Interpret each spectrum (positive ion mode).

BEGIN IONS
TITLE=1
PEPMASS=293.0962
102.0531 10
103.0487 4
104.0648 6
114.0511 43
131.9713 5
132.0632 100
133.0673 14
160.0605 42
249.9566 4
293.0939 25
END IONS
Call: The ion is C10H17N2O8+. This scan alone may not settle the call. RT 312 s.

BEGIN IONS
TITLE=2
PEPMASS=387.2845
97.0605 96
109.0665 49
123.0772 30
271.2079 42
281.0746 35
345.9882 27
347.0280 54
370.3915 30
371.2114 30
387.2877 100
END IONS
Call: Ion formula probably C25H39O3+. Much of the strong signal is not assigned to this ion. RT 340 s.

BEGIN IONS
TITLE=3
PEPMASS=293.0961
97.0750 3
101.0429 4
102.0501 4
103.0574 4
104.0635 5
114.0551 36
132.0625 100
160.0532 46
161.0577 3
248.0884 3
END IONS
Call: Ion formula probably C10H17N2O8+. This scan alone may not settle the call. RT 305 s.

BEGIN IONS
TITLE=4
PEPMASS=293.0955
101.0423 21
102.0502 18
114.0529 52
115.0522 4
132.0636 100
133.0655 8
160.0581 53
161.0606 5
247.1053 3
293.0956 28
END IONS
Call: The ion is C10H17N2O8+. This scan alone may not settle the call. RT 290 s.

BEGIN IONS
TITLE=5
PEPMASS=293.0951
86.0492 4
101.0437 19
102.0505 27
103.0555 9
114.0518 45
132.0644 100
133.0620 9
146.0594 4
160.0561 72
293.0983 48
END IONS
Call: The ion is C10H17N2O8+. This scan alone may not settle the call. RT 313 s.

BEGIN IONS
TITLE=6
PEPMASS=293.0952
101.0424 5
102.0543 28 C4H8NO2+ (C6H9NO6 lost)
114.0551 36 C5H8NO2+ (C5H9NO6 lost)
115.0635 5
132.0616 100
134.0557 4
160.0604 67 C6H10NO4+ (C4H7NO4 lost)
161.0584 5
162.0606 4
293.0995 21 C10H17N2O8+ (precursor)
END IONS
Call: EDTA, O=C(O)CN(CCN(CC(=O)O)CC(=O)O)CC(=O)O; C10H16N2O8, [M+H]+. No standard was run. (p = 0.94). RT 304 s.
Possible structures for C10H16N2O8 [M+H]+ (probability): EDTA, O=C(O)CN(CCN(CC(=O)O)CC(=O)O)CC(=O)O, p=94% | something else, p=6%

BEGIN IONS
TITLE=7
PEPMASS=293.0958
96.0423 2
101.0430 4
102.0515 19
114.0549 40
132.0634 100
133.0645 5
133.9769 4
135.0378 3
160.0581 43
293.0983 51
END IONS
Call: Ion formula probably C10H17N2O8+. This scan alone may not settle the call. RT 295 s.

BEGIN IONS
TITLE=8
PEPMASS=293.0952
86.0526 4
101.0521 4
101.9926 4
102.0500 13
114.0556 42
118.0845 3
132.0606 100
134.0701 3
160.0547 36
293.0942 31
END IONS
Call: The ion is C10H17N2O8+. This scan alone may not settle the call. Much of the strong signal is not assigned to this ion. RT 319 s.

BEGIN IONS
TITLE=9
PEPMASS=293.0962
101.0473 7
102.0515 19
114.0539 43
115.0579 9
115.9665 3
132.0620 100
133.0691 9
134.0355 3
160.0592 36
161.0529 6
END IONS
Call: Ion formula probably C10H17N2O8+. This scan alone may not settle the call. RT 302 s.

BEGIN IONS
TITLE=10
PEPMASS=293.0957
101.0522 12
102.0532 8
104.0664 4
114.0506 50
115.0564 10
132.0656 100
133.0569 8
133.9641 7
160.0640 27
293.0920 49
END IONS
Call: Ion formula probably C10H17N2O8+. This scan alone may not settle the call. RT 349 s.

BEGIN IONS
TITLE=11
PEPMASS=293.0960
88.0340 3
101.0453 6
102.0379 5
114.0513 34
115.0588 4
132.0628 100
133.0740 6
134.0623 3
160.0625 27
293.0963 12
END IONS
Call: The ion is C10H17N2O8+. This scan alone may not settle the call. RT 293 s.

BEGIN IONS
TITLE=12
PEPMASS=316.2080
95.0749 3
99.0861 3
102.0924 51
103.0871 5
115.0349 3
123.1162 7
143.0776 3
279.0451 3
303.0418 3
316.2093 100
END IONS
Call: Ion formula probably C16H30NO5+. This scan alone may not settle the call. RT 330 s.

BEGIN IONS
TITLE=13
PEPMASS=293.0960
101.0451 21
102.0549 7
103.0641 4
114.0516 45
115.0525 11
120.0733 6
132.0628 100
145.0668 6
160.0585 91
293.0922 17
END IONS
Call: Ion formula probably C10H17N2O8+. This spectrum alone may not be enough to confirm it. RT 343 s.

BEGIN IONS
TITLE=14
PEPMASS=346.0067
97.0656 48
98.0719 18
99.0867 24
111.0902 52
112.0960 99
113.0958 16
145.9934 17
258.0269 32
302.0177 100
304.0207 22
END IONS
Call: Mass differences fit CO2 to 302.0177. By mass alone: 113.0958 C7H13O+. RT 299 s.

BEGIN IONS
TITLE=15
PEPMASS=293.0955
102.0492 44
103.0658 11
104.0671 11
106.0754 7
110.0713 8
114.0525 90
132.0667 100 C8H8N2+•
133.0687 9
160.0584 85 C6H10NO4+ (C4H7NO4 lost)
293.0948 64 C10H17N2O8+ (precursor)
END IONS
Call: [M+H]+ of C10H16N2O8, probably EDTA, O=C(O)CN(CCN(CC(=O)O)CC(=O)O)CC(=O)O. Class: Carboxylic acids and derivatives. This scan alone may not settle the call. (p = 0.87). RT 362 s.
Possible structures for C10H16N2O8 [M+H]+ (probability): EDTA, O=C(O)CN(CCN(CC(=O)O)CC(=O)O)CC(=O)O, p=87% | something else, p=13%

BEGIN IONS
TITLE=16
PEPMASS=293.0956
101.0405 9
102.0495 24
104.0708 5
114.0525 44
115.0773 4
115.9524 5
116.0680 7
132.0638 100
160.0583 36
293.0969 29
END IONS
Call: Ion formula probably C10H17N2O8+. This spectrum alone may not be enough to confirm it. RT 341 s.

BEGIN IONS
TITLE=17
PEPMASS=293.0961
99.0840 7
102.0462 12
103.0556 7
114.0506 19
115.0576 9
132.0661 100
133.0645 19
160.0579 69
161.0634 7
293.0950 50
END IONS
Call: Ion formula probably C10H17N2O8+. This scan alone may not settle the call. RT 323 s.

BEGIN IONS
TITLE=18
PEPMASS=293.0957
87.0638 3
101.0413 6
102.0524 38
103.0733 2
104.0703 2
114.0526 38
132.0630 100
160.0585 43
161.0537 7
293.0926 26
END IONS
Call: The ion is C10H17N2O8+. This scan alone may not settle the call. RT 310 s.

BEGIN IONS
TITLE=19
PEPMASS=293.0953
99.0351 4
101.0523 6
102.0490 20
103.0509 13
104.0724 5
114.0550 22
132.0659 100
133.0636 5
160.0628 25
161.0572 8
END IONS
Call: Ion formula probably C10H17N2O8+. This scan alone may not settle the call. RT 327 s.

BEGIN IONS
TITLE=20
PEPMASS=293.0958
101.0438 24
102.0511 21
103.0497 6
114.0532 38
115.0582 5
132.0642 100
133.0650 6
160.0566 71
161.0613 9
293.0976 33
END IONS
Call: The ion is C10H17N2O8+. This scan alone may not settle the call. RT 314 s.

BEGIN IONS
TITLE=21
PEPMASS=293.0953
88.0362 3
101.0388 8 C8H5+ (C2H12N2O8 lost)
102.0536 25 C4H8NO2+ (C6H9NO6 lost)
103.0435 4
114.0525 52
132.0638 100 C5H10NO3+ (C5H7NO5 lost)
133.0557 10
160.0608 40
247.0767 5
293.0918 31
END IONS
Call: [M+H]+ of C10H16N2O8, probably EDTA, O=C(O)CN(CCN(CC(=O)O)CC(=O)O)CC(=O)O. This scan alone may not settle the call. (p = 0.70). RT 311 s.
Possible structures for C10H16N2O8 [M+H]+ (probability): EDTA, O=C(O)CN(CCN(CC(=O)O)CC(=O)O)CC(=O)O, p=70% | O=COCN(CCN(CC(=O)O)CC(=O)O)CC(=O)O, p=4% | O=CC(O)N(CCN(CC(=O)O)CC(=O)O)CC(=O)O, p=4% | something else, p=22%

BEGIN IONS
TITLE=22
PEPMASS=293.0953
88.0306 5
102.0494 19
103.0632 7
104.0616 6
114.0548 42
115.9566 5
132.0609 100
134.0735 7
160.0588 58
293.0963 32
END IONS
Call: Ion formula probably C10H17N2O8+. This spectrum alone may not be enough to confirm it. RT 347 s.

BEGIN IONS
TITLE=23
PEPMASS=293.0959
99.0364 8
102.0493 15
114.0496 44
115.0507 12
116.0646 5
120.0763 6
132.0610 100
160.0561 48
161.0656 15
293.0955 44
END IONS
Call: Ion formula probably C10H17N2O8+. This scan alone may not settle the call. Much of the strong signal is not assigned to this ion. RT 332 s.

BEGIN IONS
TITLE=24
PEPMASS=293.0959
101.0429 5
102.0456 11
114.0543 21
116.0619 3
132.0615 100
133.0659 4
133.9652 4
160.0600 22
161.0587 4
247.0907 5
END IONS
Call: EDTA, O=C(O)CN(CCN(CC(=O)O)CC(=O)O)CC(=O)O; C10H16N2O8, [M+H]+. No standard was run. RT 317 s.

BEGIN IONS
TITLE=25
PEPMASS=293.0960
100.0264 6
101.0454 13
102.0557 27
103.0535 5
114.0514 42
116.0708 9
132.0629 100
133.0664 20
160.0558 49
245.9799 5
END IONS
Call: Ion formula probably C10H17N2O8+. This scan alone may not settle the call. RT 354 s.

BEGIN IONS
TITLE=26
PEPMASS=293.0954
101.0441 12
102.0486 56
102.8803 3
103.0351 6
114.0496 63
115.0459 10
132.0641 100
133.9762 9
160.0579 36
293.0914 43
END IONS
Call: The ion is C10H17N2O8+. This scan alone may not settle the call. RT 364 s.

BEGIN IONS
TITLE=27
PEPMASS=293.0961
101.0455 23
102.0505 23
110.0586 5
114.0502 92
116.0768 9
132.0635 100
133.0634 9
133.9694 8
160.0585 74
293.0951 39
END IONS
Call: The ion is C10H17N2O8+. This scan alone may not settle the call. RT 360 s.

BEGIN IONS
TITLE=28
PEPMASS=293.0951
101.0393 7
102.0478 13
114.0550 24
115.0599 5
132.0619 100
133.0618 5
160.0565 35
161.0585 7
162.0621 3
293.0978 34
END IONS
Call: The ion is C10H17N2O8+. This scan alone may not settle the call. RT 308 s.

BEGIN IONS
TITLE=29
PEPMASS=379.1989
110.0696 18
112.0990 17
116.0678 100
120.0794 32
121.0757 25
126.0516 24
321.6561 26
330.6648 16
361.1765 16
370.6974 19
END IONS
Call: Ion formula probably C23H27N2O3+. Much of the strong signal is not assigned to this ion. RT 334 s.

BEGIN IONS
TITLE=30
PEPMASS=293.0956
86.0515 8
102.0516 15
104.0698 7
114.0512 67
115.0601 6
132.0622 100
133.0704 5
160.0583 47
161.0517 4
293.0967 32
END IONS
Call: Ion formula probably C10H17N2O8+. This scan alone may not settle the call. RT 296 s.

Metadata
Species: Homo sapiens
Acquired on: micrOTOF-Q II
Title: Study on the metabolomics and lipidomics approach of cells infected by SARS-CoV-2 virus
MassIVE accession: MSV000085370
